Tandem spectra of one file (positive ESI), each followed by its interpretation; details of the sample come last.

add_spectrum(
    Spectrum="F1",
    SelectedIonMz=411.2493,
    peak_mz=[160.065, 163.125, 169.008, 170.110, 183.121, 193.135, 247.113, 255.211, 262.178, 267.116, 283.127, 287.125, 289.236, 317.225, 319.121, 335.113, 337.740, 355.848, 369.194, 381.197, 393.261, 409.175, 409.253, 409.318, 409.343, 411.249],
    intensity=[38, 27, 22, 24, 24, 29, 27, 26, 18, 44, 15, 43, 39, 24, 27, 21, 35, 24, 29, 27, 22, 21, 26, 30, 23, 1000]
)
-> Tentative composition C24H36NaO4+. This scan alone may not settle the call. RT = 235 s

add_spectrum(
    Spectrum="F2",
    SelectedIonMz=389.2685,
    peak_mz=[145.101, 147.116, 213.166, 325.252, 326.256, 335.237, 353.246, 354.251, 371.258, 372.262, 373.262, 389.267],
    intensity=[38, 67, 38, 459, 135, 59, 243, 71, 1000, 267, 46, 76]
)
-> Losses from the precursor: H2O to 371.258, 2 H2O to 353.246, CH2O2 + H2O to 325.252. Tentatively 3,12-Diketocholanic acid, CC(CCC(=O)O)C1CCC2C3CCC4CC(=O)CCC4(C)C3CC(=O)C12C or a related isomer (C24H36O4, [M+H]+). Likely class: Steroids and steroid derivatives. RT = 236 s.
Chance of each structure for C24H36O4 [M+H]+: 3,12-Diketocholanic acid, CC(CCC(=O)O)C1CCC2C3CCC4CC(=O)CCC4(C)C3CC(=O)C12C 0.32; 7,12-Dioxo-5beta-cholan-24-oic acid, CC(CCC(=O)O)C1CCC2C3C(=O)CC4CCCCC4(C)C3CC(=O)C12C 0.05; something else 0.63

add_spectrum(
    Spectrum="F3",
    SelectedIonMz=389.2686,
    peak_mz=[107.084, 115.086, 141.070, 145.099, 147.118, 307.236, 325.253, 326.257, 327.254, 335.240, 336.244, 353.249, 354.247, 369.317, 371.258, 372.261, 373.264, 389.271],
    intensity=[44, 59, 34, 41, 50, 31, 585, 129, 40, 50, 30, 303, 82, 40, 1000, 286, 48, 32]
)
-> Losses from the precursor: H2O to 371.258, 2 H2O to 353.249, CH2O2 + H2O to 325.253. Ion C24H37O4+, likely [M+H]+ of C24H36O4; structure open. This scan alone may not settle the call. RT = 237 s.
Chance of each structure for C24H36O4 [M+H]+: 3,12-Diketocholanic acid, CC(CCC(=O)O)C1CCC2C3CCC4CC(=O)CCC4(C)C3CC(=O)C12C 0.30; 7,12-Dioxo-5beta-cholan-24-oic acid, CC(CCC(=O)O)C1CCC2C3C(=O)CC4CCCCC4(C)C3CC(=O)C12C 0.17; 3beta-Hydroxy-11-oxo-5beta-chol-8-en-24-oic Acid, CC(CCC(=O)O)C1CCC2C3=C(C(=O)CC21C)C1(C)CCC(O)CC1CC3 0.12; 3alpha-Hydroxy-15-oxo-5beta-chol-8-en-24-oic Acid, CC(CCC(=O)O)C1CC(=O)C2C3=C(CCC21C)C1(C)CCC(O)CC1CC3 0.07; 3alpha-Hydroxy-12-oxo-5beta-chol-8-en-24-oic Acid, CC(CCC(=O)O)C1CCC2C3=C(CC(=O)C21C)C1(C)CCC(O)CC1CC3 0.03; something else 0.31

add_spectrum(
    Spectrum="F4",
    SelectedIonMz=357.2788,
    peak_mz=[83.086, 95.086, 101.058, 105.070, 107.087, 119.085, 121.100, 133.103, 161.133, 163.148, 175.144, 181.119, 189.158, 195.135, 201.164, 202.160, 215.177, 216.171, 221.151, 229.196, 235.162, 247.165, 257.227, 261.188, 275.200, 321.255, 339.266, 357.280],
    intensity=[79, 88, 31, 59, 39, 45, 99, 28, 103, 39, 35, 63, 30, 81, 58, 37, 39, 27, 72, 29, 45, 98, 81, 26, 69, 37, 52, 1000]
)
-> The ion is C24H37O2+. RT = 245 s

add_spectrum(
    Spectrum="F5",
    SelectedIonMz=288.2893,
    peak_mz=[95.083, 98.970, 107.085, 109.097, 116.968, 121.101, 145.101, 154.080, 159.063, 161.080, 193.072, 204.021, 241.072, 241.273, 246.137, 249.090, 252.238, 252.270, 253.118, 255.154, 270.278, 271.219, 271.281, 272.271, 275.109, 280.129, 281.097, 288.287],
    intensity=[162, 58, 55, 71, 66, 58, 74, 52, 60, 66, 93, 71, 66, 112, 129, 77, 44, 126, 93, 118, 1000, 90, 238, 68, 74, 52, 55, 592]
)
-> Losses from the precursor: H2O to 270.278. Formula candidates: C17H38NO2+ (score 0.43, explains 22%). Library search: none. RT = 249 s

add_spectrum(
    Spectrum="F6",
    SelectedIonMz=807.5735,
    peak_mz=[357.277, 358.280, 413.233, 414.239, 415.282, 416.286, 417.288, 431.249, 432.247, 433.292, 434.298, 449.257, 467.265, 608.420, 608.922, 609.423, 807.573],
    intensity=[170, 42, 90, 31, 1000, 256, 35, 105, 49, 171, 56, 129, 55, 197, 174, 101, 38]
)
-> The ion is C48H80NaO8+. This scan alone may not settle the call. RT = 250 s

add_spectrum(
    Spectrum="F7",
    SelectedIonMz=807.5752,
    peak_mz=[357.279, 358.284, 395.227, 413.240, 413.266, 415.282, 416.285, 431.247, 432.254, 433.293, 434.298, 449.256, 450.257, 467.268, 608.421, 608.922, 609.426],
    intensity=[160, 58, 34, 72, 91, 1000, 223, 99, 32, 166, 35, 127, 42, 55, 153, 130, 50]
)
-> The ion is C48H80NaO8+. This scan alone may not settle the call. RT = 251 s

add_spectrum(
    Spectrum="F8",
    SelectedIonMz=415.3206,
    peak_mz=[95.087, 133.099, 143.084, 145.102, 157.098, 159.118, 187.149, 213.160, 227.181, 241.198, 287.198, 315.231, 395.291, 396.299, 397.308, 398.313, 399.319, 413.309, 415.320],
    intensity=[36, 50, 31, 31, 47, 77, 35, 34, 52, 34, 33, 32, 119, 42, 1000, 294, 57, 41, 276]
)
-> Losses from the precursor: H2O to 397.308. Tentatively trihydroxycholestanoic acid, CC(CCCC(C)C1CCC2C3C(O)CC4CC(O)CCC4(C)C3CC(O)C12C)C(=O)O or a related isomer (C27H46O5, [M+H-2H2O]+). Likely class: Steroids and steroid derivatives. This scan alone may not settle the call. RT = 256 s.
Chance of each structure for C27H46O5 [M+H-2H2O]+: trihydroxycholestanoic acid, CC(CCCC(C)C1CCC2C3C(O)CC4CC(O)CCC4(C)C3CC(O)C12C)C(=O)O 0.22; 1beta,3alpha,7alpha-trihydroxy-5beta-cholestan-26-oic acid, CC(CCCC(C)C1CCC2C3C(O)CC4CC(O)CC(O)C4(C)C3CCC12C)C(=O)O 0.03; CCC1C(O)C2C(CC(O)C3(C)C(C(C)CC(C)C(=O)O)CCC23)C2(C)CCC(O)CC12 0.03; something else 0.72

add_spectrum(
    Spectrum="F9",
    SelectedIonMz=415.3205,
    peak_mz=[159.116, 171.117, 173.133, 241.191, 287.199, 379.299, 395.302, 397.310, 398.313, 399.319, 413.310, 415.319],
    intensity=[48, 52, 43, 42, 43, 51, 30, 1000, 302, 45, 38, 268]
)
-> Losses from the precursor: H2O to 397.310. The ion is C27H43O3+. This scan alone may not settle the call. RT = 257 s

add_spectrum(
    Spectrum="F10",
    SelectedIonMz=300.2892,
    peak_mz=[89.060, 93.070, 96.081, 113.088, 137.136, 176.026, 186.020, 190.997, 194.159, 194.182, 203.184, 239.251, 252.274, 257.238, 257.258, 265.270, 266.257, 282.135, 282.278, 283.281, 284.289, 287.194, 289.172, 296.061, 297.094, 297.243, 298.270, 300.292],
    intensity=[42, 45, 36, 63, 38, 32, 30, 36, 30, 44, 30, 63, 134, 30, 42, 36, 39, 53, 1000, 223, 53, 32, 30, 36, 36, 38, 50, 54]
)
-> Losses from the precursor: H2O to 282.278. Ion C18H38NO2+, likely [M+H]+ of C18H37NO2; structure open. RT = 259 s

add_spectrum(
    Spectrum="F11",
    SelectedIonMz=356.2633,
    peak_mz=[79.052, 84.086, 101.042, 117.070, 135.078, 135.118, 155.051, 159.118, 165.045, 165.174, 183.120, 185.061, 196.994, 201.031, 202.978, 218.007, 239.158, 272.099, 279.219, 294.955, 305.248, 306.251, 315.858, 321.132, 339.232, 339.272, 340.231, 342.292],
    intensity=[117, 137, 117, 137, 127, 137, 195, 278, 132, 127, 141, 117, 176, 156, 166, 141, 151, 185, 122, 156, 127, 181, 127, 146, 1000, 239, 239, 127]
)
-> Tentative composition C20H38NO2S+. This scan alone may not settle the call. Much of the strong signal is not assigned to this ion. RT = 261 s

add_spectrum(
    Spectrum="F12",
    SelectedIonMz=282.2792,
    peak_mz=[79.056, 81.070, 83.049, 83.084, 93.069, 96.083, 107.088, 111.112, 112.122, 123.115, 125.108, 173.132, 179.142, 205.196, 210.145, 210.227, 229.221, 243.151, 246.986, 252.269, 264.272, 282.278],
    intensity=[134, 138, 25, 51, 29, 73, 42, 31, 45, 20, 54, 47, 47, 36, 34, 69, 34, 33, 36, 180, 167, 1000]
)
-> Losses from the precursor: CH2O to 252.269. The ion is C18H36NO+. RT = 263 s

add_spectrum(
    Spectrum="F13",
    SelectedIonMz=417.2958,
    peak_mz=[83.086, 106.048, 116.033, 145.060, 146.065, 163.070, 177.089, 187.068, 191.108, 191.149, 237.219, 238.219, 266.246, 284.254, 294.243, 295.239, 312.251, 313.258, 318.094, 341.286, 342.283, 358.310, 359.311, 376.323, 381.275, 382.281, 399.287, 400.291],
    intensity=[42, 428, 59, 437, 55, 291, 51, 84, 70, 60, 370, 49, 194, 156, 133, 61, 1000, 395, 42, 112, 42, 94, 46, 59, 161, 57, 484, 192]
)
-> Losses from the precursor: 2 H2O to 381.275. The ion is C21H41N2O6+. This scan alone may not settle the call. RT = 270 s

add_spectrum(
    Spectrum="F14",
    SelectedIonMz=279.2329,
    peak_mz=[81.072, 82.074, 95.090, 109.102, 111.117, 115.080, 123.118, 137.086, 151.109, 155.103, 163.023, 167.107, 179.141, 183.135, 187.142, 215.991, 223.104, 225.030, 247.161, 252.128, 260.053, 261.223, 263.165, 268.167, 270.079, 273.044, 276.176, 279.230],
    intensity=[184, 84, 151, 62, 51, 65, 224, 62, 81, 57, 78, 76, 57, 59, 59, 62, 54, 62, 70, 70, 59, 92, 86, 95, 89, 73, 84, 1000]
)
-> Losses from the precursor: H2O to 261.223. The ion is C18H31O2+. This scan alone may not settle the call. RT = 275 s

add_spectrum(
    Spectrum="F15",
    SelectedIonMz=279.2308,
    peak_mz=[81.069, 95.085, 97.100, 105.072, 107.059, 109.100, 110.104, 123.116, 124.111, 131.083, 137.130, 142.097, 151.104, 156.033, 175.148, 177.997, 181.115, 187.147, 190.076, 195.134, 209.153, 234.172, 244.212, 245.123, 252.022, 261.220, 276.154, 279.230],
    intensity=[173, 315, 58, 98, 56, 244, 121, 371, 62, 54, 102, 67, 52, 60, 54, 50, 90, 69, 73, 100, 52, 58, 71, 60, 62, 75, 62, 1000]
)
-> Losses from the precursor: H2O to 261.220. The ion is C18H31O2+. RT = 276 s

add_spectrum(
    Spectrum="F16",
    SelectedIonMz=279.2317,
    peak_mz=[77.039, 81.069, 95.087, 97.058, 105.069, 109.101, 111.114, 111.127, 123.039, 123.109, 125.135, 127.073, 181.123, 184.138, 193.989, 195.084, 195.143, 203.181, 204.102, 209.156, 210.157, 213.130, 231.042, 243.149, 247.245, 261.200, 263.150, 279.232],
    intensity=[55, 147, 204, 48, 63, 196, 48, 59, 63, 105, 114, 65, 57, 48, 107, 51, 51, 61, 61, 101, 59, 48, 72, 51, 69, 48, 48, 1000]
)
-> Tentative composition C18H31O2+. RT = 277 s

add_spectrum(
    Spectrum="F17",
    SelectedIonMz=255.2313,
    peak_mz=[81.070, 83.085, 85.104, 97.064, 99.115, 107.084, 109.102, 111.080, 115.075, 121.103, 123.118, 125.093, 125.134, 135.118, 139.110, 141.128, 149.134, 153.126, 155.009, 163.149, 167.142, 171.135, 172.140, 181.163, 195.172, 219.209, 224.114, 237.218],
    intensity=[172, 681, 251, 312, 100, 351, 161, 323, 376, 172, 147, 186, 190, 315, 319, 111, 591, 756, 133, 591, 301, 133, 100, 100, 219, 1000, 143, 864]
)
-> Losses from the precursor: 2 H2O to 219.209. The ion is C16H31O2+. RT = 278 s

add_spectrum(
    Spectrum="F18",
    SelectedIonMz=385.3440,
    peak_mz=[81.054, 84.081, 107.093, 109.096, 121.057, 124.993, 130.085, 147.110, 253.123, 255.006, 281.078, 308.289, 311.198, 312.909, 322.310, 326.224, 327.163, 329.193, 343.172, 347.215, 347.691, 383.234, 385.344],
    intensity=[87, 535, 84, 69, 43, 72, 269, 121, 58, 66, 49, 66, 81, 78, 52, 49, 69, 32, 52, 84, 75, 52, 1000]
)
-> The ion is C22H45N2O3+. This scan alone may not settle the call. RT = 278 s

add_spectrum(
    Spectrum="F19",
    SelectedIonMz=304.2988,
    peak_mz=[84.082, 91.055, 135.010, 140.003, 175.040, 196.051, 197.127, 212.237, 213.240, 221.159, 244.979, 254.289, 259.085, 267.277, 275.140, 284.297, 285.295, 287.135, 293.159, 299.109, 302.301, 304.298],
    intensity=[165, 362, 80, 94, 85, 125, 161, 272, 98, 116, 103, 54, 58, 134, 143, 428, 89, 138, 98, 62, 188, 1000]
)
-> Tentative composition C21H38N+. RT = 282 s

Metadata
Species: Homo sapiens
Acquired on: maXis
Material: feces
Method: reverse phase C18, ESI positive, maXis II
Extract: methanol-water (1:1)
Clinical group: healthy
Title: twin study
Keywords: fecal, NAFLD, twins
